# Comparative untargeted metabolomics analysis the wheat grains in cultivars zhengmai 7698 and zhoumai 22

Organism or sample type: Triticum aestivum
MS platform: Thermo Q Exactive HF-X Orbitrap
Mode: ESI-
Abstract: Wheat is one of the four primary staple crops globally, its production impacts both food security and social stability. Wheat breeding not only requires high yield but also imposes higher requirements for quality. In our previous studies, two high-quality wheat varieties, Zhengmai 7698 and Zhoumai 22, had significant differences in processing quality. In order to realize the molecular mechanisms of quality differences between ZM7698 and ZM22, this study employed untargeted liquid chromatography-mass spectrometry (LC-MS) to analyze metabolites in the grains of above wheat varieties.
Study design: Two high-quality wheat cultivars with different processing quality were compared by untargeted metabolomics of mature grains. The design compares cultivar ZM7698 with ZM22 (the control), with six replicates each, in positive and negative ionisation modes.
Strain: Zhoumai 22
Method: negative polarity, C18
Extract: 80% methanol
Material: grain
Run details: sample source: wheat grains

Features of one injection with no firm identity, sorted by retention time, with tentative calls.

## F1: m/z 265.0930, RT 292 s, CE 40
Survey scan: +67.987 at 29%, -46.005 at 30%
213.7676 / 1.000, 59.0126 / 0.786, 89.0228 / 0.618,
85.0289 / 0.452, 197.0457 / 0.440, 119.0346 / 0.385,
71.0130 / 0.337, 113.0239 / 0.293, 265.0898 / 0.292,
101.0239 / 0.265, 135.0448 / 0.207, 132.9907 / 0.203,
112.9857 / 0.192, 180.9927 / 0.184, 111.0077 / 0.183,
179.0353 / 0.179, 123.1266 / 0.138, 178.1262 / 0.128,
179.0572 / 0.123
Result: Ion formula C10H17O8-; adduct and structure open. Class: Organooxygen compounds. This scan alone may not settle the call. Confidence 0.98.
Peaks: m/z 265.0898 C10H17O8- (precursor); m/z 135.0448 C8H7O2-; m/z 119.0346 C4H7O4-; m/z 113.0239 C5H5O3-; m/z 111.0077 C5H3O3-; m/z 101.0239 C4H5O3-; m/z 89.0228 C3H5O3-; m/z 85.0289 C4H5O2-; m/z 71.0130 C3H3O2-; m/z 59.0126 C2H3O2-

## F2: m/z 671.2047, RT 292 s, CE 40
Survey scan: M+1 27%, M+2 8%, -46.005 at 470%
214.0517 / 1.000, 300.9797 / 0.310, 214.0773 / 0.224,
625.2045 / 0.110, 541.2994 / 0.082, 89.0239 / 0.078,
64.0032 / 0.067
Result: Ion formula probably C26H39O20-. This scan alone may not settle the call. Some main peaks are unassigned, so the spectrum may be mixed.

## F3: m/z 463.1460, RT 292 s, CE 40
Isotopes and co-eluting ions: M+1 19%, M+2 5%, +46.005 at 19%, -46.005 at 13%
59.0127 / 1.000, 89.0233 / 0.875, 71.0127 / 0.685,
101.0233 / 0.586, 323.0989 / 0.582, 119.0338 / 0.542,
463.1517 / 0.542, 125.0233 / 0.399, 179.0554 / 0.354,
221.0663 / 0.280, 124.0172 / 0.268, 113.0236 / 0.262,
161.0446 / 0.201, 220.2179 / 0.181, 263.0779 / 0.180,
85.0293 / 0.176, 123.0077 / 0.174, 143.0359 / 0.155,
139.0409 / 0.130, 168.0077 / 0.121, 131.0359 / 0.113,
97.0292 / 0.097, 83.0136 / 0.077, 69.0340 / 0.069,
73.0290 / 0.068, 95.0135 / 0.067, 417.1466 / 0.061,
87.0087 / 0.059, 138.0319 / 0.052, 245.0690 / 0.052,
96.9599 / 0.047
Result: Formula: undetermined. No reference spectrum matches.

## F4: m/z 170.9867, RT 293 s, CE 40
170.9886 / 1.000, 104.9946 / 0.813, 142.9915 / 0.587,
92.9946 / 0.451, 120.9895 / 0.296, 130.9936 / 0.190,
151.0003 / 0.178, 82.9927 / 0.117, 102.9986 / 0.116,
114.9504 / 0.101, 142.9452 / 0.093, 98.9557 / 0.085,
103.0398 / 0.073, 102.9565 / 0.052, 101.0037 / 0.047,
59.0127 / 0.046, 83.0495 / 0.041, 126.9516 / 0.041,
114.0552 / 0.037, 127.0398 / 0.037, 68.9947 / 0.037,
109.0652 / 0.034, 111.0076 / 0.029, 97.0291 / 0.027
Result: Neutral losses: CO to 142.9915. Formula: undetermined. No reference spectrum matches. The spectrum may be mixed.

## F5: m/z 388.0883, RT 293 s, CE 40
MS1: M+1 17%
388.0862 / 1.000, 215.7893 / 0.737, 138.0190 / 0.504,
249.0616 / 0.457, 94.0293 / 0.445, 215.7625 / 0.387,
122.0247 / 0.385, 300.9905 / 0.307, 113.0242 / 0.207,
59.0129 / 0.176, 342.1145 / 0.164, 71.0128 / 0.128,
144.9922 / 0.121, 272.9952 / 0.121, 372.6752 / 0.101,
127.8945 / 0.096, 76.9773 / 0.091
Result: Ion C15H18NO11-, likely [M-H]- of C15H19NO11; structure open. Class: Organooxygen compounds. This scan alone may not settle the call. Confidence 0.88.
Peaks: m/z 388.0862 C15H18NO11- (precursor); m/z 249.0616 C12H11NO5-•; m/z 138.0190 C6H4NO3-; m/z 122.0247 C6H4NO2-; m/z 113.0242 C5H5O3-; m/z 94.0293 C5H4NO-; m/z 71.0128 C3H3O2-; m/z 59.0129 C2H3O2-

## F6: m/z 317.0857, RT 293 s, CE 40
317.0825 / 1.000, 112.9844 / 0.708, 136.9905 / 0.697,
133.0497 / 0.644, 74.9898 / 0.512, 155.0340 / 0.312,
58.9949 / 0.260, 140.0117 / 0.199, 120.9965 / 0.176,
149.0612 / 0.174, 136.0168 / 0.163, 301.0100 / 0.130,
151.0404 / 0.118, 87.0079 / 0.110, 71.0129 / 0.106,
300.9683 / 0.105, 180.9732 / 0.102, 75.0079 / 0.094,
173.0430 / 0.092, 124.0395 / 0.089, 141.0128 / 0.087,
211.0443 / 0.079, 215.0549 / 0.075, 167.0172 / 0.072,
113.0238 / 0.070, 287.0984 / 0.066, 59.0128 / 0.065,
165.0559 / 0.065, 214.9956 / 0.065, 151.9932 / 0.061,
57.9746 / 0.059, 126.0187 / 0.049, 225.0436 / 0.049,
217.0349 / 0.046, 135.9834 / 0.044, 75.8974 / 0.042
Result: Ion formula C11H18NaO9-; adduct and structure open. Another ion of the same compound would help confirm this. The spectrum may be mixed.

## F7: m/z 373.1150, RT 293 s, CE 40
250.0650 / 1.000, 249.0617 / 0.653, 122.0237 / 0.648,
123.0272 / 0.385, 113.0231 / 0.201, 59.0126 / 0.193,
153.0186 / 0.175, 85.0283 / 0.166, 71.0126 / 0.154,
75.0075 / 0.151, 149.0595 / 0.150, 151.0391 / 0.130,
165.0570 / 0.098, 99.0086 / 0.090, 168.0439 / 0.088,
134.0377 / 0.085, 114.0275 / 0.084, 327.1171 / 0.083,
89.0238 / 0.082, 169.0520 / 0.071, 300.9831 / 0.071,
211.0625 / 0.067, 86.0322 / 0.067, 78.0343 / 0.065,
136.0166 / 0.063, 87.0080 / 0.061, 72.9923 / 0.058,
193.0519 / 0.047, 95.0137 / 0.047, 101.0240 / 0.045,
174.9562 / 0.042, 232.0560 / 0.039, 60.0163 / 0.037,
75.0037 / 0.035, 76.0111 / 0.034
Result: Ion formula probably C16H21O10-. This scan alone may not settle the call. The spectrum may be mixed.

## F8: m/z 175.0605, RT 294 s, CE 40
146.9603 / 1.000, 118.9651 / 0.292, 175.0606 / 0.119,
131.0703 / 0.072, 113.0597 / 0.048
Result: Ion formula C7H11O5-; adduct and structure open. Some main peaks are unassigned, so the spectrum may be mixed. The spectrum may be mixed.

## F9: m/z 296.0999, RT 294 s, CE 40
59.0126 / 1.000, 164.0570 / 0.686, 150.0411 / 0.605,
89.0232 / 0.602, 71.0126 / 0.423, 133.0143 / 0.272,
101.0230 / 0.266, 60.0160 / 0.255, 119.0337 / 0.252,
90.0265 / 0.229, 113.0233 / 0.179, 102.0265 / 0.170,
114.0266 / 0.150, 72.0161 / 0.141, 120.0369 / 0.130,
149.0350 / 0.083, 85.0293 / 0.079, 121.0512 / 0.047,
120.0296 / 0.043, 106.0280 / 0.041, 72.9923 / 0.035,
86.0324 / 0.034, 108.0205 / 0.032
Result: Neutral losses: C5H8O4 to 164.0570, C6H10O4 to 150.0411. Formula: undetermined. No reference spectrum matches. The spectrum may be mixed.

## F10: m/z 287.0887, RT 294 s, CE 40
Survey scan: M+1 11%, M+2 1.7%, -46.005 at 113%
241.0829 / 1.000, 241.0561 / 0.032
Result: Ion formula C11H15N2O7-; adduct and structure open. This scan alone may not settle the call.

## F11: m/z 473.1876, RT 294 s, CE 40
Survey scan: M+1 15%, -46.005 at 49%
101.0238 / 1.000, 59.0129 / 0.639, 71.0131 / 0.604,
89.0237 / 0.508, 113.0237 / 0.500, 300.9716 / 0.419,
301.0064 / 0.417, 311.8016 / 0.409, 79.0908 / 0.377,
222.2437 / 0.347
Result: Ion formula probably C18H33O14-. Confidence 0.51.
Peaks: m/z 113.0237 C5H5O3-; m/z 101.0238 C4H5O3-; m/z 89.0237 C3H5O3-; m/z 71.0131 C3H3O2-; m/z 59.0129 C2H3O2-

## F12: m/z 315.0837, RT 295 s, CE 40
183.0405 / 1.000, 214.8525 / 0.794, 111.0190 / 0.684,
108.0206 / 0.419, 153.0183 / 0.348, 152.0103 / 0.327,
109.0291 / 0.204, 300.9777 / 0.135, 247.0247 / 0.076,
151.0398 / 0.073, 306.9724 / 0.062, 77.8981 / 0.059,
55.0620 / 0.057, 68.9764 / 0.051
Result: Ion C12H15N2O8-, likely [M-H]- of C12H16N2O8; structure open. Confidence 0.76. The spectrum may be mixed.
Peaks: m/z 183.0405 C7H7N2O4-; m/z 153.0183 C7H5O4-; m/z 152.0103 C7H4O4-•; m/z 151.0398 C8H7O3-; m/z 111.0190 C4H3N2O2-; m/z 109.0291 C6H5O2-; m/z 108.0206 C6H4O2-•
Structure candidates for C12H16N2O8 [M-H]-, most likely first: 7% O=C(O)CCn1c(=O)ccn(C2OC(CO)C(O)C2O)c1=O (in silico); 7% CCOC(=O)c1cc(=O)[nH]c(=O)n1C1OC(CO)C(O)C1O; 4% COC(=O)c1ncn(C2OC(CO)C(O)C2O)c1C(=O)OC; 82% something else

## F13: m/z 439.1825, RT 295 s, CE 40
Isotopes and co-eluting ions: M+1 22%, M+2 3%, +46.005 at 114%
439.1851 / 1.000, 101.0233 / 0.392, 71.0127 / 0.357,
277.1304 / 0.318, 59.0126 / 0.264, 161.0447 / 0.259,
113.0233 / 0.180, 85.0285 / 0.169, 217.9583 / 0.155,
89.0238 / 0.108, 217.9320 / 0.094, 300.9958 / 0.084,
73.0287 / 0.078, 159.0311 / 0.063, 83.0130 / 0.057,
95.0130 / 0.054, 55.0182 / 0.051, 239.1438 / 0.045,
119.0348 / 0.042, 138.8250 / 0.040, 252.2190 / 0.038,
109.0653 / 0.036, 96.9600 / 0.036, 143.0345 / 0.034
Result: Formula: undetermined. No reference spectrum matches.

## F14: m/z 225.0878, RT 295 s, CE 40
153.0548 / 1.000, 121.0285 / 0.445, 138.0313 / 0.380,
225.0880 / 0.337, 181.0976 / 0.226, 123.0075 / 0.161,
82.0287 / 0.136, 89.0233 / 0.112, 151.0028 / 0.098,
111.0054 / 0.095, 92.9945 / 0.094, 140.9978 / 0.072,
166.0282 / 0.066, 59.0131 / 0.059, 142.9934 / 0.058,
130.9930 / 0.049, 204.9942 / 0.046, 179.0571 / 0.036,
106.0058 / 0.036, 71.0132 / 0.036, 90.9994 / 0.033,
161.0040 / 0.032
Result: Ion formula probably C10H13N2O4-. The call may need more than this one scan. Confidence 0.55. The spectrum may be mixed.
Peaks: m/z 225.0880 C10H13N2O4- (precursor); m/z 181.0976 C9H13N2O2-; m/z 153.0548 C8H9O3-; m/z 138.0313 C7H6O3-•; m/z 121.0285 C7H5O2-; m/z 89.0233 C3H5O3-; m/z 82.0287 C4H4NO-; m/z 59.0131 C2H3O2-
Structure candidates for C10H14N2O4 [M-H]-, most likely first: 22% Cyclo(Pro-Glu), O=C(O)CCC1NC(=O)C2CCCN2C1=O; 78% something else

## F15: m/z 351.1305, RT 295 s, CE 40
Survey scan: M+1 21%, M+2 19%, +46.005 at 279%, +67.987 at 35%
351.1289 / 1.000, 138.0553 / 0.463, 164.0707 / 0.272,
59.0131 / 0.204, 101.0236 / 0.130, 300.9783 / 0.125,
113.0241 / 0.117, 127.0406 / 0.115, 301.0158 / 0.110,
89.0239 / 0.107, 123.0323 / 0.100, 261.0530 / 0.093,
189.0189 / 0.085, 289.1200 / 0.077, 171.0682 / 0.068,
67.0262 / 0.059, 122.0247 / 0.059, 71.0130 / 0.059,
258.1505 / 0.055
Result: Ion formula probably C14H23O10-. Another ion of the same compound would help confirm this.

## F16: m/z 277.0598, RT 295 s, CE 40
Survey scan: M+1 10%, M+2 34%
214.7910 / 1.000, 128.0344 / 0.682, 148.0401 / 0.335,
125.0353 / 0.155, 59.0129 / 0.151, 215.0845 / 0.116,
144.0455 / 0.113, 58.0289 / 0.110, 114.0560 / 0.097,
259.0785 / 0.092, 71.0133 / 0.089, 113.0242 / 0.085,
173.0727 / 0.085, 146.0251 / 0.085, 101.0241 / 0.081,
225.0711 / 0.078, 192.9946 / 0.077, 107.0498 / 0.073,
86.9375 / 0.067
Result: Ion formula probably C10H14ClN2O5-. Another ion of the same compound would help confirm this. Confidence 0.83.
Peaks: m/z 173.0727 C9H14ClO-; m/z 148.0401 C8H6NO2-; m/z 128.0344 C5H6NO3-; m/z 125.0353 C5H5N2O2-; m/z 114.0560 C5H8NO2-; m/z 113.0242 C5H5O3-; m/z 107.0498 C7H7O-; m/z 101.0241 C4H5O3-; m/z 71.0133 C3H3O2-; m/z 59.0129 C2H3O2-; m/z 58.0289 C2H4NO-
